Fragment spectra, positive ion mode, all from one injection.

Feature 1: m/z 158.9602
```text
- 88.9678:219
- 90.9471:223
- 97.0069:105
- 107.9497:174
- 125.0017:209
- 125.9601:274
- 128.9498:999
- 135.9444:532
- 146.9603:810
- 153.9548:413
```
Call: Reads as inorganic or metal-containing ion. Eluted at 0.5 min.

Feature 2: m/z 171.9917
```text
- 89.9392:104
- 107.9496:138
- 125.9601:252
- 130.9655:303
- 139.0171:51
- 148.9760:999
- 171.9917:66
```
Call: Reads as inorganic or metal-containing ion. Eluted at 0.5 min.

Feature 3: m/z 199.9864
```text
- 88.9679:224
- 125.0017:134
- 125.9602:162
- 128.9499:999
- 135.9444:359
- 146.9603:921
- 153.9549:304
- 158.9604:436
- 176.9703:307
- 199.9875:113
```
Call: Reads as inorganic or metal-containing ion. Eluted at 0.5 min.

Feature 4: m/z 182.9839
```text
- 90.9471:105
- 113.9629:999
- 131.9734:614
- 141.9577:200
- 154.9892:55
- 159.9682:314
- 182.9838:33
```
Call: Reads as inorganic or metal-containing ion. Eluted at 0.5 min.

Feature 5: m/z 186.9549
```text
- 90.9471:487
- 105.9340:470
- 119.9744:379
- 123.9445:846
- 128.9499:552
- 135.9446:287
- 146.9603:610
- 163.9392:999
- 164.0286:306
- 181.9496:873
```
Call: Reads as inorganic or metal-containing ion. Eluted at 0.5 min.

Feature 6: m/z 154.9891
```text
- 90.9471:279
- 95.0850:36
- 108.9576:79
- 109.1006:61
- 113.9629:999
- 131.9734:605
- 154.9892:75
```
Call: Likely iron adduct ion: FeC4H7N2O+. Eluted at 0.5 min.

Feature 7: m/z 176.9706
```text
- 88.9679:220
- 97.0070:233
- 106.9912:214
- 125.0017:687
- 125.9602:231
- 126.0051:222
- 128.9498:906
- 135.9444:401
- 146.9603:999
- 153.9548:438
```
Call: Reads as inorganic or metal-containing ion. Eluted at 0.5 min.

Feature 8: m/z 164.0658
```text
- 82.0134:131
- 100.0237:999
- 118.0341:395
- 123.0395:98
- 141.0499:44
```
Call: Likely magnesium adduct ion: MgC6H10N3O+. Eluted at 0.5 min.

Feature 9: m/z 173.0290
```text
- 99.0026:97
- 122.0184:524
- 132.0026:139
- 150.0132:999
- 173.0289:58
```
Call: Reads as inorganic or metal-containing ion. This scan alone may not settle the call. Eluted at 0.6 min.

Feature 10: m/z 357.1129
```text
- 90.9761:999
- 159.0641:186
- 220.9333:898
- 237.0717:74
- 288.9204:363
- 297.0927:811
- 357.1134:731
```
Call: Losses from the precursor: C2H4O2 to 297.0927. Small ions: 159.0641 C7H11O4+. No confident formula. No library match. Eluted at 0.6 min.

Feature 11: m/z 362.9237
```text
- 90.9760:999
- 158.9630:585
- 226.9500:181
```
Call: Reads as inorganic or metal-containing ion. Eluted at 0.6 min.

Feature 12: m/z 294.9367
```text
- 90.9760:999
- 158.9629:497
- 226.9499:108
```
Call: Reads as inorganic or metal-containing ion. Eluted at 0.6 min.

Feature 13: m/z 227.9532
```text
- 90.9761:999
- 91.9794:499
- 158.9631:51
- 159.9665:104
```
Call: Reads as inorganic or metal-containing ion. Eluted at 0.6 min.

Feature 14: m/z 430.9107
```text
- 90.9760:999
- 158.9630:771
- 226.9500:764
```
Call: Likely salt cluster ion: C6H6O12Na7+. Eluted at 0.6 min.

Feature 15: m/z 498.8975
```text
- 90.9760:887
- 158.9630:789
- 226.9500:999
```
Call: Likely salt cluster ion: C7H3O10F6Na6+. Eluted at 0.6 min.

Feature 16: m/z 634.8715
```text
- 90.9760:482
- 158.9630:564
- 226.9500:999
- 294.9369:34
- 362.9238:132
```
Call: Reads as inorganic or metal-containing ion. Eluted at 0.6 min.

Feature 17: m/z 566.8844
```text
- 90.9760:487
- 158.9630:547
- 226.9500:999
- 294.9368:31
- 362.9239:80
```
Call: Reads as inorganic or metal-containing ion. Eluted at 0.6 min.

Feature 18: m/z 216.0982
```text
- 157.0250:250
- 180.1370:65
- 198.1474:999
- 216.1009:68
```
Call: Composition C11H15NNaO2+; not identified further. Another ion of the same compound would help confirm this. Much of the strong signal is not assigned to this ion. Eluted at 0.7 min.

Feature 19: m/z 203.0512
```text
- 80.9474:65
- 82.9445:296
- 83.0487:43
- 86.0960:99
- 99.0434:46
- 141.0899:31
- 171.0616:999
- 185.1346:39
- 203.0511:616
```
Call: Likely formula C6H12O6 ([M+Na]+, ion C6H12NaO6+). Eluted at 0.7 min.

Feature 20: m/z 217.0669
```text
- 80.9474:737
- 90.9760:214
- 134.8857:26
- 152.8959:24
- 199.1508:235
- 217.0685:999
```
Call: Reads as inorganic or metal-containing ion. This scan alone may not settle the call. Eluted at 0.7 min.

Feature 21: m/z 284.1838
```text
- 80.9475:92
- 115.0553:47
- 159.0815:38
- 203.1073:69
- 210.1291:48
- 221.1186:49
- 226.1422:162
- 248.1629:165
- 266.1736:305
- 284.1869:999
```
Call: Losses from the precursor: H2O to 266.1736, 2 H2O to 248.1629. Tentative formulas, best first: C15H26NO4+, score 0.83. Top candidate: [M+H]+ of C15H25NO4. Assuming C15H26NO4+: main product ions: 266.1736 C15H24NO3+, 248.1629 C15H22NO2+, 226.1422 C12H20NO3+. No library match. Eluted at 0.7 min.

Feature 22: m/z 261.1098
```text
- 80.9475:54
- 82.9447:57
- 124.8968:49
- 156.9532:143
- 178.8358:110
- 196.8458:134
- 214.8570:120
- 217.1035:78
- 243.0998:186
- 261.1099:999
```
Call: Losses from the precursor: H2O to 243.0998. No confident formula. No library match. Eluted at 0.7 min.

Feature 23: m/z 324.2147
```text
- 80.9475:35
- 149.0224:999 [C8H5O3+]
- 149.9722:35
- 205.0843:89
- 280.0506:38
```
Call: Likely formula C18H26O4 ([M+NH4]+, ion C18H30NO4+). Class: Benzene and substituted derivatives. Eluted at 0.7 min.
Ranked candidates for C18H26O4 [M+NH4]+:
- 0.12 1-O-butyl 2-O-hexyl benzene-1,2-dicarboxylate, CCCCCCOC(=O)c1ccccc1C(=O)OCCCC
- 0.88 none of these

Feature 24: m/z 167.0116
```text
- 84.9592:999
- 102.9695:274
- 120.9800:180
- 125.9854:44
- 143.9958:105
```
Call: Reads as inorganic or metal-containing ion. Eluted at 0.8 min.

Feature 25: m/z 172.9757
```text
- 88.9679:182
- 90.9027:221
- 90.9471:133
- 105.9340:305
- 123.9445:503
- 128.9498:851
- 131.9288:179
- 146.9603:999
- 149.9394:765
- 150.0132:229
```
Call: Reads as inorganic or metal-containing ion. Eluted at 0.9 min.

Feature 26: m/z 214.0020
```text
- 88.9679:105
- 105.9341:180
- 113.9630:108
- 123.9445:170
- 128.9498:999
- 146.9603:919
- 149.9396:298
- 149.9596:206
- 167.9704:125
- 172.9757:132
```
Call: Reads as inorganic or metal-containing ion. Eluted at 0.9 min.

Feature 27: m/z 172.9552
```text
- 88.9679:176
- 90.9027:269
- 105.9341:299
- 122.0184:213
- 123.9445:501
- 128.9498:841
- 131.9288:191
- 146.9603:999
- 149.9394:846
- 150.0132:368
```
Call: Reads as inorganic or metal-containing ion. Eluted at 0.9 min.

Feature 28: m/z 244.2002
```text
- 100.1114:879 [C6H14N+]
- 117.1378:54 [C6H17N2+]
- 120.8775:66
- 128.0697:49 [C6H10NO2+]
- 197.9248:42
- 209.1634:280 [C12H21N2O+ (loss of H2O + NH3)]
- 226.1427:51
- 226.1780:67
- 227.1739:210 [C12H23N2O2+ (loss of NH3)]
- 244.2011:999 [precursor]
```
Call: [M+H]+ of C12H25N3O2; best candidate, uncertain: N'-(6-aminohexyl)hexanediamide, NCCCCCCNC(=O)CCCCC(N)=O. Eluted at 0.9 min.
Ranked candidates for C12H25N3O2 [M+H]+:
- 0.51 N'-(6-aminohexyl)hexanediamide, NCCCCCCNC(=O)CCCCC(N)=O
- 0.49 none of these

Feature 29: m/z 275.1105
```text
- 117.0540:130 [C5H9O3+]
- 159.0643:999 [C7H11O4+]
- 210.9485:102
- 228.9594:51
- 257.1558:37
- 275.1090:85 [precursor]
```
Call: Best ion formula, uncertain: C12H19O7+. Eluted at 0.9 min.
Ranked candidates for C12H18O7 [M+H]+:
- 0.15 2,3-diacetyloxypropyl 4-oxopentanoate, CC(=O)CCC(=O)OCC(COC(C)=O)OC(C)=O
- 0.07 CC(=O)CCC(=O)OC(COC(C)=O)COC(C)=O (in silico)
- 0.78 none of these

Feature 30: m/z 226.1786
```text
- 96.0801:20 [C6H10N+]
- 97.0278:32 [C5H5O2+]
- 99.0433:34 [C5H7O2+]
- 117.9790:18
- 127.0381:62
- 159.0641:22
- 161.9689:28
- 202.9258:29
- 208.1681:238 [C13H22NO+ (loss of H2O)]
- 226.1787:999 [precursor]
```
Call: Likely formula C13H23NO2 ([M+H]+, ion C13H24NO2+). Eluted at 0.9 min.

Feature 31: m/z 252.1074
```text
- 111.0435:33
- 117.0538:53 [C5H9O3+]
- 124.0750:52 [C7H10NO+]
- 136.0609:999 [C5H6N5+]
```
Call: [M+H]+ of C10H13N5O3; best candidate, uncertain: Deoxyadenosine, Nc1ncnc2c1ncn2C1CC(O)C(CO)O1. Eluted at 0.9 min.
Ranked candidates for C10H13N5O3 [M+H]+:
- 0.55 Deoxyadenosine, Nc1ncnc2c1ncn2C1CC(O)C(CO)O1
- 0.05 5'-deoxyadenosine, CC1OC(n2cnc3c(N)ncnc32)C(O)C1O
- 0.40 none of these

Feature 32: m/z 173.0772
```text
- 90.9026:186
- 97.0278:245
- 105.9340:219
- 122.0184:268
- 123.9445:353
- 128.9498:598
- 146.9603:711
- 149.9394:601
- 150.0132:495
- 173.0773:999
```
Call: Best ion formula, uncertain: C6H14NaO4+. Another ion of the same compound would help confirm this. Much of the strong signal is not assigned to this ion. Eluted at 0.9 min.

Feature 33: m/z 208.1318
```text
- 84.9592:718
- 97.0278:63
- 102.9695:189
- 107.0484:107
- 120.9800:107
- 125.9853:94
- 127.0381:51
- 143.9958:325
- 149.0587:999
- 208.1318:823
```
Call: Best ion formula, uncertain: C12H18NO2+. Eluted at 0.9 min.

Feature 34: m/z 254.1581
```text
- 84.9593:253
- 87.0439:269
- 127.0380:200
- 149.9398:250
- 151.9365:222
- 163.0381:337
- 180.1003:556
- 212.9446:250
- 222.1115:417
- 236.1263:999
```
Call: Best ion formula, uncertain: C10H24NO6+. This spectrum alone may not be enough to confirm it. Eluted at 0.9 min.

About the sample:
Source given for the study: environmental samples
Mass spectrometer: Q Exactive
Preparation in this study: PPL solid-phase extraction of seawater and aerosol samples, methanol elution, LC-MS on Q Exactive.
Sample: extract: PPL solid-phase extraction, methanol elution; time: bloom 2B
Data set: IIN - MART2018 Sea Spray Aerosol
Tags: Aerosol, DOM, Sea Spray Aerosol, Non-targted metabolomics
